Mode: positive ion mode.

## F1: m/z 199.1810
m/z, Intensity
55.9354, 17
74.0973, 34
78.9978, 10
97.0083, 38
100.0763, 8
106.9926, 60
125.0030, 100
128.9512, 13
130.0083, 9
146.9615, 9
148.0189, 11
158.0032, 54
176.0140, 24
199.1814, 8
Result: Fragments: 100.0763 C5H10NO+, 74.0973 C4H12N+. Ion formula probably C11H23N2O+. Much of the strong signal is not assigned to this ion. Observed at 413 s.

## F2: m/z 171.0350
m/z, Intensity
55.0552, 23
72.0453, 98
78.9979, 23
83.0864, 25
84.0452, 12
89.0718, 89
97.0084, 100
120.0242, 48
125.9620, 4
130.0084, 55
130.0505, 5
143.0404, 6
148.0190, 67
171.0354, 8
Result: Low-mass fragments fit 84.0452 C4H6NO+. No formula scored well. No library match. Observed at 409 s.

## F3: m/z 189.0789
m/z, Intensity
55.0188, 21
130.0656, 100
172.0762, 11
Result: Low-mass fragments fit 130.0656 C9H8N+, 55.0188 C3H3O+. No formula scored well. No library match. Observed at 368 s.

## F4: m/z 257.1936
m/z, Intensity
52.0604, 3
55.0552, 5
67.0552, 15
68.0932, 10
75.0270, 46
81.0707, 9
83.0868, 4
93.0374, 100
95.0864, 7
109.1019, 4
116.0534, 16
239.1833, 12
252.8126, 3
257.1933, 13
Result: Reads as aluminium adduct ion (AlC13H28NO2+). Estimated probability 0.63. Observed at 402 s.

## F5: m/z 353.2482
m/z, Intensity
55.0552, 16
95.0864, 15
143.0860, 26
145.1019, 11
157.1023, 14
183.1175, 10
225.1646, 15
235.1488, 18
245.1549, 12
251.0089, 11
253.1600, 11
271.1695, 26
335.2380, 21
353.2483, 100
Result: Mass differences fit H2O to 335.2380. Fragments: 335.2380 C24H31O+, 235.1488 C18H19+, 143.0860 C11H11+, 55.0552 C4H7+. Composition C24H33O2+; not identified further. May be an in-source fragment. Estimated probability 0.99. Observed at 400 s.

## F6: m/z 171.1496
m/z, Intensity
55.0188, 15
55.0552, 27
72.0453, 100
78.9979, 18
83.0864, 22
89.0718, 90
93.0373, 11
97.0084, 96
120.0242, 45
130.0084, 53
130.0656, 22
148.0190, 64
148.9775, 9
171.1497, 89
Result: Fragments: 89.0718 C3H9N2O+, 72.0453 C3H6NO+, 55.0552 C4H7+. Ion C9H19N2O+, likely [M+H]+ of C9H18N2O; structure open. Observed at 368 s.

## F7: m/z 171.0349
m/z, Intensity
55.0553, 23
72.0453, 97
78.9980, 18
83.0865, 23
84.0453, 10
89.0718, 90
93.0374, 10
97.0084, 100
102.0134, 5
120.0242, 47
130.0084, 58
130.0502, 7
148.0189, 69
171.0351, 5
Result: Low-mass fragments fit 84.0453 C4H6NO+, 55.0553 C4H7+. No formula scored well. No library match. Observed at 370 s.

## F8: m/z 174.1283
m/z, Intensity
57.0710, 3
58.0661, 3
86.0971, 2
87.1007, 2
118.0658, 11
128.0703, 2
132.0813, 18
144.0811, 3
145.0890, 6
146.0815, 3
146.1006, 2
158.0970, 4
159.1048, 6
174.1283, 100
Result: Mass differences fit C3H6 to 132.0813, C4H8 to 118.0658. Assigned ions: 132.0813 C9H10N+, 118.0658 C8H8N+. Likely 2,2,4-Trimethyl-1,2-dihydroquinoline, CC1=CC(C)(C)Nc2ccccc21 (C12H15N, [M+H]+). Estimated probability 0.79. Observed at 378 s.
Possible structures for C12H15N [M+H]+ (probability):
  2,2,4-Trimethyl-1,2-dihydroquinoline, CC1=CC(C)(C)Nc2ccccc21 (0.79)
  something else (0.21)

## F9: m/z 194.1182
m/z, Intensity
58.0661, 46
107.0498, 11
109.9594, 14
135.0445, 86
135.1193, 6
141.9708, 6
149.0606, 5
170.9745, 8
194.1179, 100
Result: Mass differences fit C3H9N to 135.0445. Fragment formulas: 149.0606 C9H9O2+, 135.0445 C8H7O2+, 107.0498 C7H7O+, 58.0661 C3H8N+. [M]+ of C11H16NO2; best candidate, uncertain: (4-carboxyphenyl)methyl-trimethylazanium, C[N+](C)(C)Cc1ccc(C(=O)O)cc1. Estimated probability 0.56. Observed at 405 s.
Possible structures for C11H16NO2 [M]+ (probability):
  (4-carboxyphenyl)methyl-trimethylazanium, C[N+](C)(C)Cc1ccc(C(=O)O)cc1 (0.56)
  (3-carboxyphenyl)methyl-trimethylazanium, C[N+](C)(C)Cc1cccc(C(=O)O)c1 (0.06)
  something else (0.38)

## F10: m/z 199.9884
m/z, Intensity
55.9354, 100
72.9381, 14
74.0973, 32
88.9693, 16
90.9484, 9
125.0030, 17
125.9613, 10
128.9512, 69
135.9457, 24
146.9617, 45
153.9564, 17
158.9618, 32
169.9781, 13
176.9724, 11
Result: Likely inorganic or metal-containing ion. Estimated probability 0.80. Observed at 372 s.

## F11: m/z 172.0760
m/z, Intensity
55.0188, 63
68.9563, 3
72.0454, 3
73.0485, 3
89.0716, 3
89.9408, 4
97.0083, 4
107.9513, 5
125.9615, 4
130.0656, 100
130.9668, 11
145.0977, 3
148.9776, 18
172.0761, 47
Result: Mass differences fit C2H2O to 130.0656. Peaks explained: 130.0656 C9H8N+, 55.0188 C3H3O+. [M+H-H2O]+ of C11H11NO2; best candidate, uncertain: Indole-3-propionic acid, O=C(O)CCc1c[nH]c2ccccc12. Estimated probability 0.55. Observed at 367 s.
Possible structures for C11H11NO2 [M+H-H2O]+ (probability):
  Indole-3-propionic acid, O=C(O)CCc1c[nH]c2ccccc12 (0.55)
  something else (0.45)

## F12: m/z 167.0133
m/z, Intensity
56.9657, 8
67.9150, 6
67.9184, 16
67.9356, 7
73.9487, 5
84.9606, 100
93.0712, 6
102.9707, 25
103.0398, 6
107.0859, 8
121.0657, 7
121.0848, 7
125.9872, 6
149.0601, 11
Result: Likely inorganic or metal-containing ion. Estimated probability 0.65. Observed at 414 s.

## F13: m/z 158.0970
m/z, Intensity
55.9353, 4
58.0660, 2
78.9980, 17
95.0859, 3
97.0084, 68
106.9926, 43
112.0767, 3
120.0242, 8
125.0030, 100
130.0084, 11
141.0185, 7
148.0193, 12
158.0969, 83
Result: Ion formula probably C11H12N+. May be an in-source fragment. Much of the strong signal is not assigned to this ion. Observed at 401 s.

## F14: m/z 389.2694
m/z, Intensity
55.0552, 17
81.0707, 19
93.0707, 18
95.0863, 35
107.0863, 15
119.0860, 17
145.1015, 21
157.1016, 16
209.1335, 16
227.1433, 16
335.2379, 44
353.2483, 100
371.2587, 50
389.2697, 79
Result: Mass differences fit 3 H2O to 335.2379. Fragments: 353.2483 C24H33O2+, 335.2379 C24H31O+, 145.1015 C11H13+, 95.0863 C7H11+. [M+H-2H2O]+ of C24H40O6; probably CC(CCC(=O)O)C1CCC2C3C(O)C(O)C4CC(O)CCC4(C)C3CC(O)C12C or a near isomer. Likely class: Steroids and steroid derivatives. Estimated probability 0.81. Observed at 398 s.
Possible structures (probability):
  3beta,7alpha,12alpha-Trihydroxychol-5-en-24-oic Acid, CC(CCC(=O)O)C1CCC2C3C(O)C=C4CC(O)CCC4(C)C3CC(O)C12C as [M+H-H2O]+ (0.11)
  CC(CCC(=O)O)C1CCC2C3C(O)C(O)C4CC(O)CCC4(C)C3CC(O)C12C as [M+H-2H2O]+ (0.05)
  CC(CCC(=O)O)C1CCC2C3C(=O)C(O)C4CC(O)CCC4(C)C3CCC12C as [M+H-H2O]+ (0.04)
  something else (0.80)

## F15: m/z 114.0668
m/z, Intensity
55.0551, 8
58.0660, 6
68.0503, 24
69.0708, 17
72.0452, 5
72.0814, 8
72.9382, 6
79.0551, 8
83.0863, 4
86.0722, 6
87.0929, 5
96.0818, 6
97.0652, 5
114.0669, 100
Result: Mass differences fit CO to 86.0722. Fragments: 86.0722 C3H8N3+, 72.0452 C3H6NO+, 58.0660 C3H8N+. Composition C4H8N3O+; not identified further. Observed at 387 s.

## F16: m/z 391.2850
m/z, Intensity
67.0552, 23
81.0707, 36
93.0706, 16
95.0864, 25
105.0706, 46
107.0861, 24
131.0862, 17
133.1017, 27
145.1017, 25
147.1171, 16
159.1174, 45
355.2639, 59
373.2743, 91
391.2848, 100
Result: Peaks explained: 355.2639 C24H35O2+, 105.0706 C8H9+. Ion C24H39O4+, likely [M+H]+ of C24H38O4; structure open. Estimated probability 0.79. Observed at 404 s.
Possible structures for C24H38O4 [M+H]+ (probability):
  CC(CCC(=O)O)C1CCC2C3CC(=O)C4CC(O)CCC4(C)C3CCC12C (0.09)
  3beta,7beta-Dihydroxychol-5-en-24-oic Acid, CC(CCC(=O)O)C1CCC2C3C(O)C=C4CC(O)CCC4(C)C3CCC12C (0.05)
  something else (0.86)

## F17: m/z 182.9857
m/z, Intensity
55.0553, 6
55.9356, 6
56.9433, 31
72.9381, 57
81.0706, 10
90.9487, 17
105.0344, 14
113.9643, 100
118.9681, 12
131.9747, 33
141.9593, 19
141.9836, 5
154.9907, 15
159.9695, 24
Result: Likely inorganic or metal-containing ion. Estimated probability 0.80. Observed at 392 s.

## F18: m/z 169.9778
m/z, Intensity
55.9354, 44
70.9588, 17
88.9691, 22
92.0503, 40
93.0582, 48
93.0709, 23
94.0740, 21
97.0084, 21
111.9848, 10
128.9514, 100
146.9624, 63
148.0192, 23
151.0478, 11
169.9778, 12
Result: Likely inorganic or metal-containing ion. Estimated probability 0.80. Observed at 376 s.

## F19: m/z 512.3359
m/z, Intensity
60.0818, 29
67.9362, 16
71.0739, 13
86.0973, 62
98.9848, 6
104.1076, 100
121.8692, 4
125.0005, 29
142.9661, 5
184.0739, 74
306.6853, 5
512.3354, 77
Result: Fragment formulas: 184.0739 C5H15NO4P+, 104.1076 C5H14NO+, 86.0973 C5H12N+. A weak lead: LPC 16:0;O, C24H50NO8P, [M+H]+. Estimated probability 0.80. Observed at 409 s.

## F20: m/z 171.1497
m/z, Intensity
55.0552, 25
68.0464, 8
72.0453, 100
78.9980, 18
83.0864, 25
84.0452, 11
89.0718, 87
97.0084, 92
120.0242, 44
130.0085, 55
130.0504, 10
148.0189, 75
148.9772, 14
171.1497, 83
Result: Assigned ions: 89.0718 C3H9N2O+, 83.0864 C6H11+, 72.0453 C3H6NO+, 55.0552 C4H7+. Ion C9H19N2O+, likely [M+H]+ of C9H18N2O; structure open. Observed at 420 s.

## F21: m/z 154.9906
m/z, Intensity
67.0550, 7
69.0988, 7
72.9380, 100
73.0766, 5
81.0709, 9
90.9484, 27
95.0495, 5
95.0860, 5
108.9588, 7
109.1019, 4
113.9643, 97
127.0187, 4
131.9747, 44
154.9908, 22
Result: Likely inorganic or metal-containing ion. Estimated probability 0.80. Observed at 368 s.

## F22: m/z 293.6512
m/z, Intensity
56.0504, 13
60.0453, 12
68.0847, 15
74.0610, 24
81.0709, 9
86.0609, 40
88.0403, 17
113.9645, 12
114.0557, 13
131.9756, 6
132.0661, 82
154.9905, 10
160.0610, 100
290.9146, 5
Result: Low-mass fragments fit 88.0403 C3H6NO2+, 86.0609 C4H8NO+, 74.0610 C3H8NO+. No formula scored well. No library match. Observed at 406 s.

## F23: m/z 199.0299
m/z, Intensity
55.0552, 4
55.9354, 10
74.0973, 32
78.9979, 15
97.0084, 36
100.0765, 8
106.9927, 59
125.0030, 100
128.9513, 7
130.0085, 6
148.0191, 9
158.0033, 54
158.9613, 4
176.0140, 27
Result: No formula scored well. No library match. Observed at 385 s.

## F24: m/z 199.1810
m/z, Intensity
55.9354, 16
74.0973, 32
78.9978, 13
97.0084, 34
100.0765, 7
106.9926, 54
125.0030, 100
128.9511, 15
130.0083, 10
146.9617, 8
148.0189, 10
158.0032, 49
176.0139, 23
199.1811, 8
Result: Fragment formulas: 100.0765 C5H10NO+, 74.0973 C4H12N+. Ion formula probably C11H23N2O+. Much of the strong signal is not assigned to this ion. Observed at 386 s.

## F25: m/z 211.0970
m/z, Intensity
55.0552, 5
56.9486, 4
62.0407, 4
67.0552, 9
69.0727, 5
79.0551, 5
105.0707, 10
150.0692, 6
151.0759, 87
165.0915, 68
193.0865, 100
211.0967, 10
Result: Mass differences fit H2O to 193.0865, CH2O2 to 165.0915, C2H4O2 to 151.0759. [M+H]+ of C11H14O4; a weak lead is 3-(3,5-dimethoxyphenyl)propanoic acid, COc1cc(CCC(=O)O)cc(OC)c1 or something close to it. Likely class: Phenylpropanoic acids. Estimated probability 0.50. Observed at 377 s.
Possible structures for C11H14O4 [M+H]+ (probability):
  3-(3,5-dimethoxyphenyl)propanoic acid, COc1cc(CCC(=O)O)cc(OC)c1 (0.38)
  something else (0.62)

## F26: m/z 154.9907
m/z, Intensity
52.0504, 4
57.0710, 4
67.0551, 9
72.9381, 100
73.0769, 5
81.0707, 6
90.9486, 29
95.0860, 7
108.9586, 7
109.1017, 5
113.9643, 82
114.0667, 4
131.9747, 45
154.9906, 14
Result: Likely inorganic or metal-containing ion. Estimated probability 0.80. Observed at 417 s.

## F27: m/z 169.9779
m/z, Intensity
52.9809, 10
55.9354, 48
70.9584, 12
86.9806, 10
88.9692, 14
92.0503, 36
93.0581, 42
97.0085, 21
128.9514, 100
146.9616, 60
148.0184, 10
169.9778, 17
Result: Likely inorganic or metal-containing ion. Estimated probability 0.80. Observed at 403 s.

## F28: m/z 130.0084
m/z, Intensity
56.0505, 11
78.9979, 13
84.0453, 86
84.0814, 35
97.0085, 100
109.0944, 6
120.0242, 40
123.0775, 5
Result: Reads as aluminium adduct ion (AlC3H5NO3+). Estimated probability 0.52. Observed at 392 s.

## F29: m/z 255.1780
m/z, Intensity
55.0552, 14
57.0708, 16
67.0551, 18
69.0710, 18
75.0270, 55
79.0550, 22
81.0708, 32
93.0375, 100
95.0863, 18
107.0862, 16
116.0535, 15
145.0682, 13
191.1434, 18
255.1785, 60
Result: Low-mass fragments fit 81.0708 C6H9+, 79.0550 C6H7+, 69.0710 C5H9+. Tentative formulas, best first: C15H27OS+ (78% of fragment height). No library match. Observed at 390 s.

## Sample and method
Organism: Mus musculus domesticus
Mass spectrometer: Q Exactive
Material: serum
Dataset: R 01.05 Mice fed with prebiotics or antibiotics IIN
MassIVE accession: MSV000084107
